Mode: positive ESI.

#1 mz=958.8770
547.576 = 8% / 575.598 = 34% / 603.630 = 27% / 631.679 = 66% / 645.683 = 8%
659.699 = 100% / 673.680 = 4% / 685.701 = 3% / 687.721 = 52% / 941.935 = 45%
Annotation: Best ion formula, uncertain: C61H116NO6+. Observed at 1778 s.

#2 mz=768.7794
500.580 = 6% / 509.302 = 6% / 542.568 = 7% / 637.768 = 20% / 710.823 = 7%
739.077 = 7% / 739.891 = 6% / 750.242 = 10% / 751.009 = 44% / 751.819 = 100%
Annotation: Best ion formula, uncertain: C49H102NO4+. This ion alone may not settle the call. Observed at 1779 s.

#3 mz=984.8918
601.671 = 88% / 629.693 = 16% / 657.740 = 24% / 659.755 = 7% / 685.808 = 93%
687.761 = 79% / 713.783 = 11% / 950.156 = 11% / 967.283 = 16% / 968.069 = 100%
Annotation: Best ion formula, uncertain: C63H118NO6+. Observed at 1783 s.

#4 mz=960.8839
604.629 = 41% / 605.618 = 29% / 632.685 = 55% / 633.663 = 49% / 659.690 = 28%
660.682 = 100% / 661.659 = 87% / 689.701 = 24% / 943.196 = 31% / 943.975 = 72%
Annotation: Ion formula C61H116NO6+; adduct and structure open. What was isolated is the M+2 isotope of that ion. Observed at 1783 s.

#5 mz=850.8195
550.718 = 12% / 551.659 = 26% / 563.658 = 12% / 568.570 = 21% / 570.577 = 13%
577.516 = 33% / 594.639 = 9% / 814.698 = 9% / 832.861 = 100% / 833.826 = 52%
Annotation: Best ion formula, uncertain: C54H108NO5+. Observed at 1785 s.

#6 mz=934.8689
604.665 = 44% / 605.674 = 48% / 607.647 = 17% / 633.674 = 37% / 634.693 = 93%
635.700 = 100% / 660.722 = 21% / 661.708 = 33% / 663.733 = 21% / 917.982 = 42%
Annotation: Best ion formula, uncertain: C59H114NO6+. What was isolated is the M+2 isotope of that ion. Observed at 1789 s.

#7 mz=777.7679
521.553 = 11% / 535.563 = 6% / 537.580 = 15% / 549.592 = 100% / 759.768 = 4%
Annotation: Best ion formula, uncertain: C51H101O4+. A better scan would help confirm this. Observed at 1793 s.

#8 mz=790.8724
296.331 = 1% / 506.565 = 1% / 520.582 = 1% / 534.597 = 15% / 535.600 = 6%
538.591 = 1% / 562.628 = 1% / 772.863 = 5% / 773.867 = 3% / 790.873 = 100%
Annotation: Tentatively N,N-dioctadecyloctadecan-1-amine oxide, CCCCCCCCCCCCCCCCCC[N+]([O-])(CCCCCCCCCCCCCCCCCC)CCCCCCCCCCCCCCCCCC or a related isomer (C54H111NO, [M+H]+). Observed at 1800 s.
Peak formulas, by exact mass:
m/z 296.331 C20H42N+
m/z 520.582 C36H74N+
m/z 534.597 C37H76N+
m/z 538.591 C36H76NO+
m/z 562.628 C39H80N+
m/z 772.863 C54H110N+ loss of H2O
m/z 790.873 C54H112NO+ precursor
Structure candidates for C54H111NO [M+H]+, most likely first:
N,N-dioctadecyloctadecan-1-amine oxide, CCCCCCCCCCCCCCCCCC[N+]([O-])(CCCCCCCCCCCCCCCCCC)CCCCCCCCCCCCCCCCCC, p=60%
something else, p=40%

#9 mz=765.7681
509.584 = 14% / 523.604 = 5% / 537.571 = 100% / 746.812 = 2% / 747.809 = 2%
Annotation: Best ion formula, uncertain: C50H101O4+. A better scan would help confirm this. Much of the strong signal is not assigned to this ion. Observed at 1802 s.

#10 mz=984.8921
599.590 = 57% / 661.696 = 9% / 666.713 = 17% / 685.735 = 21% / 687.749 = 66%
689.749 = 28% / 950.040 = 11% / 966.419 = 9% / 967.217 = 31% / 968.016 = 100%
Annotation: Best ion formula, uncertain: C63H118NO6+. Observed at 1810 s.

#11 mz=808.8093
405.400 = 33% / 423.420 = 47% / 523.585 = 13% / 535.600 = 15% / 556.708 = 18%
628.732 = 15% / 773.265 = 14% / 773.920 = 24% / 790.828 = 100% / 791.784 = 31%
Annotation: Best ion formula, uncertain: C52H106NO4+. A better scan would help confirm this. Observed at 1812 s.

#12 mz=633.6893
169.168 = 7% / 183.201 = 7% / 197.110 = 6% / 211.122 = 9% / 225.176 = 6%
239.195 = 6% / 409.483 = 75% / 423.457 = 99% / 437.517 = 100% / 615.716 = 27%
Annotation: Best ion formula, uncertain: C44H89O+. A better scan would help confirm this. Much of the strong signal is not assigned to this ion. Observed at 1819 s.

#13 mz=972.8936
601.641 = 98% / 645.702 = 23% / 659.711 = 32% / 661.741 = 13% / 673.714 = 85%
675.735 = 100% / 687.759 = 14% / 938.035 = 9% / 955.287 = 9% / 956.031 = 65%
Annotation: Best ion formula, uncertain: C62H118NO6+. Observed at 1820 s.

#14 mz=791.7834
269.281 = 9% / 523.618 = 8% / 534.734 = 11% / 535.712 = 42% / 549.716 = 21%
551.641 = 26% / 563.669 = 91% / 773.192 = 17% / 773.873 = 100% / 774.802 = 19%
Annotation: Best ion formula, uncertain: C52H103O4+. This ion alone may not settle the call. Observed at 1827 s.

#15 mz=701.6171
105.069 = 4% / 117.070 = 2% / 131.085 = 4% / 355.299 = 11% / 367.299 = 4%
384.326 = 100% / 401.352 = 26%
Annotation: Tentatively CCCCCCC(O)CCCCCCCCCCC(=O)NCc1cccc(CNC(=O)CCCCCCCCCCC(O)CCCCCC)c1 or a related isomer (C44H80N2O4, [M+H]+). Observed at 1831 s.
Peak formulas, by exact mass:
m/z 105.069 C8H9+
m/z 131.085 C10H11+
m/z 355.299 C25H39O+
m/z 367.299 C26H39O+
m/z 384.326 C26H42NO+
m/z 401.352 C26H45N2O+
Structure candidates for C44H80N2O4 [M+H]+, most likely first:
CCCCCCC(O)CCCCCCCCCCC(=O)NCc1cccc(CNC(=O)CCCCCCCCCCC(O)CCCCCC)c1, p=54%
something else, p=46%

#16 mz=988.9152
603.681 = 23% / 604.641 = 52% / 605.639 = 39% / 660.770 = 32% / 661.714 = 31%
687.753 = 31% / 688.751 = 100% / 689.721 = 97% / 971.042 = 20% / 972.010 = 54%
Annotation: Best ion formula, uncertain: C63H120NO6+. What was isolated is the M+2 isotope of that ion. Observed at 1832 s.

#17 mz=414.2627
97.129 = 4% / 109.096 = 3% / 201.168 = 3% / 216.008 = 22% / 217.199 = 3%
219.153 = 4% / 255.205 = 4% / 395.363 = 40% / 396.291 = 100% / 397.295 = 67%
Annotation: Ion formula C25H36NO4+; adduct and structure open. A better scan would help confirm this. Much of the strong signal is not assigned to this ion. Observed at 1832 s.

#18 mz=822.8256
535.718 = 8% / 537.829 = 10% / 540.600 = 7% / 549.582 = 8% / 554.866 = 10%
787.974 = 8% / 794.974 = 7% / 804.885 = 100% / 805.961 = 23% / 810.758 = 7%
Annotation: Best ion formula, uncertain: C53H108NO4+. A better scan would help confirm this. Observed at 1838 s.

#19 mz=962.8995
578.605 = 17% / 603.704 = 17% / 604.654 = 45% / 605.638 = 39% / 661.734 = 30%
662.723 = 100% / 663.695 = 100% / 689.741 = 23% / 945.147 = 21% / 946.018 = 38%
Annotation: Best ion formula, uncertain: C61H118NO6+. What was isolated is the M+2 isotope of that ion. Observed at 1839 s.

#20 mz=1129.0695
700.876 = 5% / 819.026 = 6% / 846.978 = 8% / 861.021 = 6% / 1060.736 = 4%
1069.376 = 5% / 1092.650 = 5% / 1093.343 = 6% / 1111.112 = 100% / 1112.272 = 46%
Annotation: Best ion formula, uncertain: C73H140NO6+. What was isolated is the M+2 isotope of that ion. Observed at 1855 s.

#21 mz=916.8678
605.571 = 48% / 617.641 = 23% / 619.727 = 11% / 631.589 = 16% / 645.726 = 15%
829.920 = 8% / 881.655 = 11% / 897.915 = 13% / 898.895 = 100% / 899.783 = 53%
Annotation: Best ion formula, uncertain: C59H114NO5+. A better scan would help confirm this. Observed at 1858 s.

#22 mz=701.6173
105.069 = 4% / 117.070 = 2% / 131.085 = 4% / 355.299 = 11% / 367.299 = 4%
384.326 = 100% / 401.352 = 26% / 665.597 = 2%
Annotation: Tentatively CCCCCCC(O)CCCCCCCCCCC(=O)NCc1cccc(CNC(=O)CCCCCCCCCCC(O)CCCCCC)c1 or a related isomer (C44H80N2O4, [M+H]+). Observed at 1859 s.
Peak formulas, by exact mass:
m/z 355.299 C25H39O+
m/z 367.299 C26H39O+
m/z 384.326 C26H42NO+
m/z 401.352 C26H45N2O+
Structure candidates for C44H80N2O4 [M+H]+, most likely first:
CCCCCCC(O)CCCCCCCCCCC(=O)NCc1cccc(CNC(=O)CCCCCCCCCCC(O)CCCCCC)c1, p=53%
something else, p=47%

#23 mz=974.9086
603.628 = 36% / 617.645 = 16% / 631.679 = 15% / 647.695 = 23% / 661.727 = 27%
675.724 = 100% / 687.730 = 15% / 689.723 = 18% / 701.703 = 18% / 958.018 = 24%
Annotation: Best ion formula, uncertain: C62H120NO6+. Observed at 1860 s.

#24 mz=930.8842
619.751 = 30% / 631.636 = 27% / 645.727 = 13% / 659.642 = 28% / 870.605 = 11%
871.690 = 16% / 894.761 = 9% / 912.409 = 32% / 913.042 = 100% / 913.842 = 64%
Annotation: Best ion formula, uncertain: C60H116NO5+. This ion alone may not settle the call. Observed at 1871 s.

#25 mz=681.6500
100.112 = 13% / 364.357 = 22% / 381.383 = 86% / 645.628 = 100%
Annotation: Tentatively CCCCCCC(O)CCCCCCCCCCC(=O)NCCCCCCNC(=O)CCCCCCCCCCC(O)CCCCCC or a related isomer (C42H84N2O4, [M+H]+). Observed at 1878 s.
Peak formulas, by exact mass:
m/z 100.112 C6H14N+
m/z 364.357 C24H46NO+
m/z 381.383 C24H49N2O+
m/z 645.628 C42H81N2O2+ loss of 2 H2O
Structure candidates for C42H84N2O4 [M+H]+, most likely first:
CCCCCCC(O)CCCCCCCCCCC(=O)NCCCCCCNC(=O)CCCCCCCCCCC(O)CCCCCC, p=58%
something else, p=42%

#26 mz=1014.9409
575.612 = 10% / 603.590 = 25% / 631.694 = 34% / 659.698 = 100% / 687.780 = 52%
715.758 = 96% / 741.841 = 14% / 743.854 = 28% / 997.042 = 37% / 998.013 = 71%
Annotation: Best ion formula, uncertain: C65H124NO6+. Observed at 1883 s.

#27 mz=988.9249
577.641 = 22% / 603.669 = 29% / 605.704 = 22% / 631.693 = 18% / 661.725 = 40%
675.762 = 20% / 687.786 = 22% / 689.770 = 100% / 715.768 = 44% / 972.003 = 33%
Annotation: Best ion formula, uncertain: C63H122NO6+. Observed at 1888 s.

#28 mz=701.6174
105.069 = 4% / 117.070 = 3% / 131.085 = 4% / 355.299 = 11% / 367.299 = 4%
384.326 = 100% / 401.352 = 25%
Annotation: Tentatively CCCCCCC(O)CCCCCCCCCCC(=O)NCc1cccc(CNC(=O)CCCCCCCCCCC(O)CCCCCC)c1 or a related isomer (C44H80N2O4, [M+H]+). Observed at 1890 s.
Peak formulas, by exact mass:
m/z 105.069 C8H9+
m/z 131.085 C10H11+
m/z 355.299 C25H39O+
m/z 384.326 C26H42NO+
m/z 401.352 C26H45N2O+
Structure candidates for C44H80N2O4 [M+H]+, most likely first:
CCCCCCC(O)CCCCCCCCCCC(=O)NCc1cccc(CNC(=O)CCCCCCCCCCC(O)CCCCCC)c1, p=53%
something else, p=47%

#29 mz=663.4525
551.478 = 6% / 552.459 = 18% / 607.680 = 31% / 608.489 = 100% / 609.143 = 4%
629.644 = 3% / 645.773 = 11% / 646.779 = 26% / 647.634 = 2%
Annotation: Ion formula C42H64O4P+; adduct and structure open. A better scan would help confirm this. Much of the strong signal is not assigned to this ion. Observed at 1895 s.

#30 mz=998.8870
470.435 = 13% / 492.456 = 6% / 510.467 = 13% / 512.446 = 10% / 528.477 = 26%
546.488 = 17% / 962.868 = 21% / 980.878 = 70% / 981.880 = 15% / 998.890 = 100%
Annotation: Neutral losses: H2O to 980.878, 2 H2O to 962.868. No confident formula. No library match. Observed at 1898 s.

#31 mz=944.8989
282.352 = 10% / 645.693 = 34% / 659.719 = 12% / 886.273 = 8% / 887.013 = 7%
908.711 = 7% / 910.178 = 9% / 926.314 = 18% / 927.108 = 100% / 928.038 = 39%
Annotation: Best ion formula, uncertain: C61H118NO5+. A better scan would help confirm this. Observed at 1903 s.

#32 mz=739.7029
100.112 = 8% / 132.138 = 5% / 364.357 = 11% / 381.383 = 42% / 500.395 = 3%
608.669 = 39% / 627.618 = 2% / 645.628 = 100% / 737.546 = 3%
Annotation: Formula candidates: C49H91N2O2+ 0.57. Under C49H91N2O2+: main product ions: 645.628 C42H81N2O2+, 608.669 C41H86NO+, 381.383 C24H49N2O+, 364.357 C24H46NO+, 132.138 C7H18NO+, 100.112 C6H14N+. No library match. Observed at 1906 s.

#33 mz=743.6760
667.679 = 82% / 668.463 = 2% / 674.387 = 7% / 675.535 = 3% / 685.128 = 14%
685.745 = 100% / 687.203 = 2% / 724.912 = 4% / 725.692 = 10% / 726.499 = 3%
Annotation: Best ion formula, uncertain: C49H88N2NaO+. A better scan would help confirm this. Observed at 1908 s.

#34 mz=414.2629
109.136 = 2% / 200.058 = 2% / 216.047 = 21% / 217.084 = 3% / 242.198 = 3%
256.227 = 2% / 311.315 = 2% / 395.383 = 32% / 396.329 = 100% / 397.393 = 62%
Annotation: Ion formula C25H36NO4+; adduct and structure open. A better scan would help confirm this. Much of the strong signal is not assigned to this ion. Observed at 1921 s.

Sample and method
Source given for the study: soil microbial community
Acquired on: LTQ Orbitrap Velos Pro
Time: 20 min after wet-up
Treatment: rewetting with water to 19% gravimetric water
Material: arid grassland soil
Method: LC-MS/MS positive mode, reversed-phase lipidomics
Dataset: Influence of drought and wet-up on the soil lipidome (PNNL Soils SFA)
